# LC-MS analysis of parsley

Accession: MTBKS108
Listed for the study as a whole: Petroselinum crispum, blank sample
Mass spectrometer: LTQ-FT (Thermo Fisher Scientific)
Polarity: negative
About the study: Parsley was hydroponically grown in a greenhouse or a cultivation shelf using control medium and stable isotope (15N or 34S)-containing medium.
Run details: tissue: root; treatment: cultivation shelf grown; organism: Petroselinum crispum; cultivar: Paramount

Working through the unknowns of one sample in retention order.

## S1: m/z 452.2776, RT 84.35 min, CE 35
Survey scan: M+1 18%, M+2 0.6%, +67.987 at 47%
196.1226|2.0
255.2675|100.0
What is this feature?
Tentative composition C21H43NO7P-. A better scan would help confirm this.

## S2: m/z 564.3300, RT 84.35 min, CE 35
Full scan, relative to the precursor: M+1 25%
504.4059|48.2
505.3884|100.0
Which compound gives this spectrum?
Composition C27H51NO9P-; not identified further. A better scan would help confirm this. Some main peaks are unassigned, so the spectrum may be mixed.

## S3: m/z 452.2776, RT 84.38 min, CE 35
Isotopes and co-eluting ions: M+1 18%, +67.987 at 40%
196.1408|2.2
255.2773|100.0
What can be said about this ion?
Tentative composition C21H43NO7P-. A better scan would help confirm this.

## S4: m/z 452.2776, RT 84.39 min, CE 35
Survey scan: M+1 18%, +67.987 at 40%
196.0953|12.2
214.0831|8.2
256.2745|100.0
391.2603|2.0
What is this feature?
Tentative composition C21H43NO7P-. A better scan would help confirm this.

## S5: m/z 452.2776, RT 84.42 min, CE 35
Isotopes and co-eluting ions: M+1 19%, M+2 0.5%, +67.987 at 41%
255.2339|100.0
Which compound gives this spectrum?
Probably LPE 16:0, C21H44NO7P, as [M-H]-.
Peak formulas, by exact mass: m/z 255.2339 C16H31O2- (C5H12NO5P lost)

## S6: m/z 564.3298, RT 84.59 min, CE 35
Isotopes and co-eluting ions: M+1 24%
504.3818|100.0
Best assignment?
Composition C27H51NO9P-; not identified further. A better scan would help confirm this. Some main peaks are unassigned, so the spectrum may be mixed.

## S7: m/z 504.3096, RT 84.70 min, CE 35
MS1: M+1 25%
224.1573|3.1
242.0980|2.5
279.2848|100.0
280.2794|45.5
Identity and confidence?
Composition C25H47NO7P-; not identified further. A better scan would help confirm this.

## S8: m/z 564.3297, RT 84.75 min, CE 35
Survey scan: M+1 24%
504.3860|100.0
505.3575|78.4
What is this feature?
Tentative composition C27H51NO9P-. This ion alone may not settle the call. Some main peaks are unassigned, so the spectrum may be mixed.

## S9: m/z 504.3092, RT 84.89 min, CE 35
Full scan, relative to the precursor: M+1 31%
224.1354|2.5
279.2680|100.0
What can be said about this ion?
Composition C25H47NO7P-; not identified further. A better scan would help confirm this.

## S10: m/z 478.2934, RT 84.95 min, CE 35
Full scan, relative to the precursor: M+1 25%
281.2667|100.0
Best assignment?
Tentative composition C23H45NO7P-. A better scan would help confirm this.

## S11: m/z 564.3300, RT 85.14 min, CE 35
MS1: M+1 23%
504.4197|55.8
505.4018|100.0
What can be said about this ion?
Composition C27H51NO9P-; not identified further. A better scan would help confirm this. Some main peaks are unassigned, so the spectrum may be mixed.

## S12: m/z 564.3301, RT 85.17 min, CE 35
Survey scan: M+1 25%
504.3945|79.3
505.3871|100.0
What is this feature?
Composition C27H51NO9P-; not identified further. A better scan would help confirm this. Some main peaks are unassigned, so the spectrum may be mixed.

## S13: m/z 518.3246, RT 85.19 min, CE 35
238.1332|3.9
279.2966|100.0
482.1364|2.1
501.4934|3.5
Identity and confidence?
Tentative composition C26H49NO7P-. This ion alone may not settle the call. Some main peaks are unassigned, so the spectrum may be mixed. The spectrum may be mixed.

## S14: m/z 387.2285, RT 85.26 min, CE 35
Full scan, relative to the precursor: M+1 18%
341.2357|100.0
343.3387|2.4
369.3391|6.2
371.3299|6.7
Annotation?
Candidate ion formulas, none certain: C22H31N2O4- (52% of fragment height). If right, neutral C22H32N2O4, [M-H]-.

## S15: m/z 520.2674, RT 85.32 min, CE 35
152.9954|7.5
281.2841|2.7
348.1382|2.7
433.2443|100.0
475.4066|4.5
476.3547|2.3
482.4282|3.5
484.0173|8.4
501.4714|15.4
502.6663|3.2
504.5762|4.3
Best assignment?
Tentative composition C24H43NO9P-. The spectrum may be mixed.

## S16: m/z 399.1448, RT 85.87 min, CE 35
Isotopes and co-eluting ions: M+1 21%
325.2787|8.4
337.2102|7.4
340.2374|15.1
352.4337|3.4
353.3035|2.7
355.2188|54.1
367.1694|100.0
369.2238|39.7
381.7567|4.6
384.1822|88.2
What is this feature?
Tentative composition C22H23O7-. A better scan would help confirm this. Some main peaks are unassigned, so the spectrum may be mixed.
